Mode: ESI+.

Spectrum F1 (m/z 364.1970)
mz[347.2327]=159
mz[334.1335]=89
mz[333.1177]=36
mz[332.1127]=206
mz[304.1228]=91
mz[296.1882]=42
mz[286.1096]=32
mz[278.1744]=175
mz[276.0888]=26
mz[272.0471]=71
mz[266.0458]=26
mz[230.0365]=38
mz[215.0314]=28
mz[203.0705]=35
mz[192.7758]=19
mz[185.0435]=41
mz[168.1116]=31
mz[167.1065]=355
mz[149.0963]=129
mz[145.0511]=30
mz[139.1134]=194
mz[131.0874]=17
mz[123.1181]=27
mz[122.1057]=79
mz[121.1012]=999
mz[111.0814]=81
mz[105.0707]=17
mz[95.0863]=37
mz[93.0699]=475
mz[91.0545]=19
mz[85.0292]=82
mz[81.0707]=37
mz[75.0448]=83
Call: Tentatively CC(=CCO)CCC=C(C)C(=O)OC1OC(CO)C(O)C(O)C1O or a related isomer (C16H26O8, [M+NH4]+). Likely class: Prenol lipids. (p = 0.55). RT 2.2 min.
Fragment ions: 167.1065 = C10H15O2+; 149.0963 = C10H13O+; 121.1012 = C9H13+; 111.0814 = C7H11O+; 93.0699 = C7H9+; 85.0292 = C4H5O2+; 75.0448 = C3H7O2+

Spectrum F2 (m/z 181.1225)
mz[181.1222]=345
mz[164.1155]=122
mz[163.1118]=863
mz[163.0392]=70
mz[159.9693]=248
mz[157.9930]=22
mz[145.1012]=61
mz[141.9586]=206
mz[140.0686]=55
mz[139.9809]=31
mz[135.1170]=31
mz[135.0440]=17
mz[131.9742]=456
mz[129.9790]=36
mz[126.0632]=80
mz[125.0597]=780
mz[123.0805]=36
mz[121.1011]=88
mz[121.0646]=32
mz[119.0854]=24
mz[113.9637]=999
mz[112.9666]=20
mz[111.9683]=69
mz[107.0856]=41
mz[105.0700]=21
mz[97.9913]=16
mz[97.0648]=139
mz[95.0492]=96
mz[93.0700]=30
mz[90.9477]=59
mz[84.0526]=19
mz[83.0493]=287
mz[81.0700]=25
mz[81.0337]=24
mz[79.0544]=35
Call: C11H17O2+; most likely C11H16O2 as [M+H]+. No structure assigned. (p = 0.93). RT 2.2 min.
Fragment ions: 181.1222 = C11H17O2+ (precursor); 163.1118 = C11H15O+ (H2O lost); 145.1012 = C11H13+ (2 H2O lost); 125.0597 = C7H9O2+ (C4H8 lost); 121.1011 = C9H13+ (C2H4O2 lost); 107.0856 = C8H11+ (C3H6O2 lost); 97.0648 = C6H9O+ (C5H8O lost); 95.0492 = C6H7O+ (C5H10O lost); 83.0493 = C5H7O+ (C6H10O lost)

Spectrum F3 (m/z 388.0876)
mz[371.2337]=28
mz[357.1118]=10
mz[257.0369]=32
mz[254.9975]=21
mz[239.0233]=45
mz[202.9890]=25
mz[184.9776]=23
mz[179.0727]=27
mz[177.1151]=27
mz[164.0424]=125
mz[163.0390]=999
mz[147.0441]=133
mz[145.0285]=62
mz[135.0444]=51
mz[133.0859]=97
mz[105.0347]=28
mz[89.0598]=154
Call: C15H18NO11+; most likely C15H14O11 as [M+NH4]+. No structure assigned. (p = 0.86). RT 1.9 min.
Fragment ions: 163.0390 = C9H7O3+; 147.0441 = C9H7O2+; 145.0285 = C9H5O2+; 135.0444 = C8H7O2+; 133.0859 = C6H13O3+; 89.0598 = C4H9O2+
Structure candidates for C15H14O11 [M+NH4]+, most likely first: 2-O-Caffeoylhydroxycitric acid, O=C(O)CC(O)(C(=O)O)C(OC(=O)C=Cc1ccc(O)c(O)c1)C(=O)O, p=0.25; none of these, p=0.75

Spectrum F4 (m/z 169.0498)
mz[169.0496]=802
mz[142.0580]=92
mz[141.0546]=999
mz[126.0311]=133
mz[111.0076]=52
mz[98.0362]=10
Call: Tentatively 2,6-Dimethoxyquinone, COC1=CC(=O)C=C(OC)C1=O or a related isomer (C8H8O4, [M+H]+). (p = 0.52). RT 1.4 min.
Fragment ions: 169.0496 = C8H9O4+ (precursor); 141.0546 = C7H9O3+ (CO lost); 126.0311 = C6H6O3+•; 111.0076 = C5H3O3+ (C3H6O lost)
Structure candidates for C8H8O4 [M+H]+, most likely first: 2,6-Dimethoxyquinone, COC1=CC(=O)C=C(OC)C1=O, p=0.31; 2,5-dihydroxy-3-methoxybenzaldehyde, COc1cc(O)cc(C=O)c1O, p=0.03; none of these, p=0.66

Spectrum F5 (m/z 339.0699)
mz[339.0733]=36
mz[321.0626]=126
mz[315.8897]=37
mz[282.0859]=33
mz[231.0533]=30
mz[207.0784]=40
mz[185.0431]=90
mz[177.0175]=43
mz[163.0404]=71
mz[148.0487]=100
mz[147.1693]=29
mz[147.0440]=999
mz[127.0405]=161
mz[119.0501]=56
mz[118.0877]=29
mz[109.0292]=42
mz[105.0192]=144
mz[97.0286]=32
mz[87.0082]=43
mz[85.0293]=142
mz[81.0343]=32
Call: C15H15O9+; most likely C15H14O9 as [M+H]+. No structure assigned. This scan alone may not settle the call. (p = 0.75). RT 1.0 min.
Fragment ions: 339.0733 = C15H15O9+ (precursor); 177.0175 = C9H5O4+; 147.0440 = C9H7O2+; 119.0501 = C8H7O+; 109.0292 = C6H5O2+; 105.0192 = C3H5O4+; 87.0082 = C3H3O3+; 85.0293 = C4H5O2+
Structure candidates, most likely first: 2-O-acetyl-trans-coutaric acid, CC(=O)OC(C(=O)O)C(OC(=O)C=Cc1ccc(O)cc1)C(=O)O as [M+H]+, p=0.07; Coumaroyl + C6H9O8, O=C(C=Cc1ccc(O)cc1)OC(C(=O)O)C(O)C(O)C(O)C(=O)O as [M+H-H2O]+, p=0.03; none of these, p=0.90

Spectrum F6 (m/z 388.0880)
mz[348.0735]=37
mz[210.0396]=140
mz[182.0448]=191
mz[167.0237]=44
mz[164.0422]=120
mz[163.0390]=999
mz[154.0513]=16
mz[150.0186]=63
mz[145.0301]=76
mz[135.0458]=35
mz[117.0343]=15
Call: C15H18NO11+; most likely C15H17NO11 as [M+H]+. No structure assigned. (p = 0.75). RT 1.3 min.
Fragment ions: 210.0396 = C9H8NO5+; 182.0448 = C8H8NO4+; 163.0390 = C9H7O3+; 150.0186 = C7H4NO3+
Structure candidates, most likely first: O=C(C=Cc1ccc(O)c(O)c1)OC(C(=O)O)C(O)C(O)C(O)C(=O)NO as [M+H]+ (in silico), p=0.07; 2-O-Caffeoylhydroxycitric acid, O=C(O)CC(O)(C(=O)O)C(OC(=O)C=Cc1ccc(O)c(O)c1)C(=O)O as [M+NH4]+, p=0.05; none of these, p=0.88

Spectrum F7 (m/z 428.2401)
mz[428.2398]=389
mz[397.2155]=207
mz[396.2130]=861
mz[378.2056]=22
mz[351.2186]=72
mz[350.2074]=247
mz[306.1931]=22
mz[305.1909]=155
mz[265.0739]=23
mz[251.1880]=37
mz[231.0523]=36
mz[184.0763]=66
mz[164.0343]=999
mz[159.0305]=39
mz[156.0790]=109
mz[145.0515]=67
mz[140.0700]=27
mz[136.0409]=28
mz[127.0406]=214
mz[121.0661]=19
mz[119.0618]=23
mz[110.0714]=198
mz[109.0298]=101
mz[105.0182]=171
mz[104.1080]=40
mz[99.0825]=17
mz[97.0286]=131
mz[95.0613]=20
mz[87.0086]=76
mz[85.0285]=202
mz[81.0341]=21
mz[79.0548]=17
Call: Losses from the precursor: CH4O to 396.2130. Low-mass fragments fit 110.0714 C5H8N3+, 105.0182 C3H5O4+, 97.0286 C5H5O2+, 85.0285 C4H5O2+. RT 2.2 min.

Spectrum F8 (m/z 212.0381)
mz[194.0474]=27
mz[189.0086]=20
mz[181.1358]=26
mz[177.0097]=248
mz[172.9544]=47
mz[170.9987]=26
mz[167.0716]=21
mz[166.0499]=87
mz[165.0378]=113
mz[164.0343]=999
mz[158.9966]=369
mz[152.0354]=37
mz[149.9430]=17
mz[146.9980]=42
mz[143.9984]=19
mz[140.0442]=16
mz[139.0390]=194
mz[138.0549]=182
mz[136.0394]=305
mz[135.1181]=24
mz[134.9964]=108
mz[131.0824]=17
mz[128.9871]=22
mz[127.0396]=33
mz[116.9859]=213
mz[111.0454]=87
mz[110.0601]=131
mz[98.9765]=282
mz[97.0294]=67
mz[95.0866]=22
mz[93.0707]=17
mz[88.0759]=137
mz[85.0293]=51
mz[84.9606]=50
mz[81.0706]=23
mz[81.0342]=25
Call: Losses from the precursor: CH4S to 164.0343. Low-mass fragments fit 139.0390 C7H7O3+, 138.0549 C7H8NO2+, 110.0601 C6H8NO+. RT 0.7 min.

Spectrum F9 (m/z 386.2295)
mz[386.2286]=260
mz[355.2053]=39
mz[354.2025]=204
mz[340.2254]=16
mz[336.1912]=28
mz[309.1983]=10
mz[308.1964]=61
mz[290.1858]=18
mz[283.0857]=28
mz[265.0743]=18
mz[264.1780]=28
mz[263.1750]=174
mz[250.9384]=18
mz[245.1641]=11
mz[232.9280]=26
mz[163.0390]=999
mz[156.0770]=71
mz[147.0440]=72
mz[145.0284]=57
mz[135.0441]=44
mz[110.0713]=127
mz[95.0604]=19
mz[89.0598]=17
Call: Losses from the precursor: CH4O to 354.2025. Low-mass fragments fit 156.0770 C6H10N3O2+, 110.0713 C5H8N3+. RT 1.8 min.

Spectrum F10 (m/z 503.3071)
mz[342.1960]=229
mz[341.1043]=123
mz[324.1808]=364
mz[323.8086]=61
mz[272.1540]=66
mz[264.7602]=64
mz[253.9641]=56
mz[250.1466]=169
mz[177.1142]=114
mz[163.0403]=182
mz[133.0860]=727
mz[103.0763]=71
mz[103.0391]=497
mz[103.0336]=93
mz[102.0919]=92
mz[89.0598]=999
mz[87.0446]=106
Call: Likely undecaethylene glycol, OCCOCCOCCOCCOCCOCCOCCOCCOCCOCCOCCO (C22H46O12, [M+H]+). Likely class: Organooxygen compounds. This scan alone may not settle the call. (p = 0.90). RT 2.3 min.
Fragment ions: 133.0860 = C6H13O3+ (piece *CCOCCOCCO); 103.0763 = C5H11O2+; 103.0391 = C4H7O3+; 89.0598 = C4H9O2+ (piece *CCOCCO); 87.0446 = C4H7O2+
Structure candidates for C22H46O12 [M+H]+, most likely first: undecaethylene glycol, OCCOCCOCCOCCOCCOCCOCCOCCOCCOCCOCCO, p=0.90; none of these, p=0.10

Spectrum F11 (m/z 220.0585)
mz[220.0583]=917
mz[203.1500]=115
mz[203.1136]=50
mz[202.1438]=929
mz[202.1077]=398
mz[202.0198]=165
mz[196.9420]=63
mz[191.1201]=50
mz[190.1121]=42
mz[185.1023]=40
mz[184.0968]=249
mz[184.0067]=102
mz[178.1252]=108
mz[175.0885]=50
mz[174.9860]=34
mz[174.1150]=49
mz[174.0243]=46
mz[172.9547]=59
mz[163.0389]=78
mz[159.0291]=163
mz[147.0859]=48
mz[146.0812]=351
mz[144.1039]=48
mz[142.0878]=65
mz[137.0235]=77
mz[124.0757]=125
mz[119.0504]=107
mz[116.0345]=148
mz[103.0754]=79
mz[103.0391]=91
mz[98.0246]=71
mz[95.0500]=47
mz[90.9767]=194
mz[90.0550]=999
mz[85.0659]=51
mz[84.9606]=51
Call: Low-mass fragments fit 159.0291 C6H7O5+, 124.0757 C7H10NO+, 116.0345 C4H6NO3+, 103.0391 C4H7O3+, 90.0550 C3H8NO2+. RT 0.5 min.

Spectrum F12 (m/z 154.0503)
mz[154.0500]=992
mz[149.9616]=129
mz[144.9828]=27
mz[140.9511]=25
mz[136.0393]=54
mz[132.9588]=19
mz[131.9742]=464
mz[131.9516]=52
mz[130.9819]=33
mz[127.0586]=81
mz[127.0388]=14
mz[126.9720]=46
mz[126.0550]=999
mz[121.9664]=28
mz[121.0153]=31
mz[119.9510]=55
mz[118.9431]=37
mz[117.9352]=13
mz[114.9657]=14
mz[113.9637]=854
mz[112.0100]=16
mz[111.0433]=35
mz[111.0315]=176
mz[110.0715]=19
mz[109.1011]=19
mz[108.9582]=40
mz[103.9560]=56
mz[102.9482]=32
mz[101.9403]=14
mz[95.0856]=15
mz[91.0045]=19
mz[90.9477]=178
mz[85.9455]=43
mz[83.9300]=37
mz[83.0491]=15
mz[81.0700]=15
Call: Composition C7H8NO3+; not identified further. This scan alone may not settle the call. RT 0.5 min.

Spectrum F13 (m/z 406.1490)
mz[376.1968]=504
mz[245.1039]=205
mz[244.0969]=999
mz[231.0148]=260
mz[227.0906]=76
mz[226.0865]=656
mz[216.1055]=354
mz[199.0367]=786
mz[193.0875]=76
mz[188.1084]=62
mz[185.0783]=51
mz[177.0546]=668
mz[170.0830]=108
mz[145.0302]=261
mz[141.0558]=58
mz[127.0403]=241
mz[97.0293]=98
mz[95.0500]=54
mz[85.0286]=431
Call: Best ion formula, uncertain: C20H24NO8+. (p = 0.79). RT 2.2 min.
Fragment ions: 245.1039 = C14H15NO3+•; 244.0969 = C14H14NO3+; 226.0865 = C14H12NO2+; 177.0546 = C10H9O3+; 97.0293 = C5H5O2+; 95.0500 = C6H7O+; 85.0286 = C4H5O2+

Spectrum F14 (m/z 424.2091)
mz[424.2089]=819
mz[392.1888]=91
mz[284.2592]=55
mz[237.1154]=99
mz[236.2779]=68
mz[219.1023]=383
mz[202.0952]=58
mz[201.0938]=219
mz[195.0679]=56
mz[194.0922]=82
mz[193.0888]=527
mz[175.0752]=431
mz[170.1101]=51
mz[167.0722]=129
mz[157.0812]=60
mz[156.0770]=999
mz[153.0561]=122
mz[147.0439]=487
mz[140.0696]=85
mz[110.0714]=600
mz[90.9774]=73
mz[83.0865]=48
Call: Low-mass fragments fit 156.0770 C6H10N3O2+, 110.0714 C5H8N3+. RT 1.8 min.

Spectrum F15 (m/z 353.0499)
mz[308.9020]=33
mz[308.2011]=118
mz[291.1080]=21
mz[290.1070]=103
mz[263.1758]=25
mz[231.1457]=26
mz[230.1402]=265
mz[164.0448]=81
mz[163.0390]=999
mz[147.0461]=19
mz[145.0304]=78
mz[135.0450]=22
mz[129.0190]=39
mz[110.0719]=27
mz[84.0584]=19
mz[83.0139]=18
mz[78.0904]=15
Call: Best ion formula, uncertain: C15H13O10+. (p = 0.87). RT 1.6 min.
Fragment ions: 163.0390 = C9H7O3+

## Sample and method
Source: Zea mays with Bacillus subtilis
MS platform: Q-Exactive
Preparation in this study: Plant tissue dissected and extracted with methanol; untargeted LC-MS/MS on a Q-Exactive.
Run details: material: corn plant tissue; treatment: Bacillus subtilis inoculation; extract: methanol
Data set: Corn-Bacillus Interaction V
